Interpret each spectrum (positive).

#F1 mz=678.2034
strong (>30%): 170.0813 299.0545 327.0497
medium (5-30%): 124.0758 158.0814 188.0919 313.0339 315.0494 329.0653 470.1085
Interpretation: Likely formula C31H35NO16 ([M+H]+, ion C31H36NO16+). Eluted at 2.3 min.
Peak formulas, by exact mass: m/z 470.1085 C23H20NO10+; m/z 329.0653 C17H13O7+; m/z 327.0497 C17H11O7+; m/z 315.0494 C16H11O7+; m/z 313.0339 C16H9O7+; m/z 299.0545 C16H11O6+; m/z 188.0919 C8H14NO4+; m/z 170.0813 C8H12NO3+; m/z 158.0814 C7H12NO3+; m/z 124.0758 C7H10NO+

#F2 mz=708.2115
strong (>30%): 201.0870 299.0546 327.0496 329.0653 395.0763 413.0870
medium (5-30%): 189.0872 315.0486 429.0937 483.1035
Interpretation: No formula scored well. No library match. Eluted at 2.4 min.

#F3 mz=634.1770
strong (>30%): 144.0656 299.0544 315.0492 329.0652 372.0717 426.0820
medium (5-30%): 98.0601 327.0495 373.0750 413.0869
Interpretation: Likely formula C29H31NO15 ([M+H]+, ion C29H32NO15+). Eluted at 2.4 min.
Peak formulas, by exact mass: m/z 426.0820 C21H16NO9+; m/z 413.0869 C21H17O9+; m/z 372.0717 C18H14NO8+; m/z 329.0652 C17H13O7+; m/z 327.0495 C17H11O7+; m/z 315.0492 C16H11O7+; m/z 299.0544 C16H11O6+; m/z 144.0656 C6H10NO3+; m/z 98.0601 C5H8NO+

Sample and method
Organism: Zea mays
Acquired on: Q-Exactive
Preparation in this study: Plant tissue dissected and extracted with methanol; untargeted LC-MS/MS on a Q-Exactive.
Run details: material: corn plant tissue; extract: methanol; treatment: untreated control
Title: Corn-Bacillus Interaction V
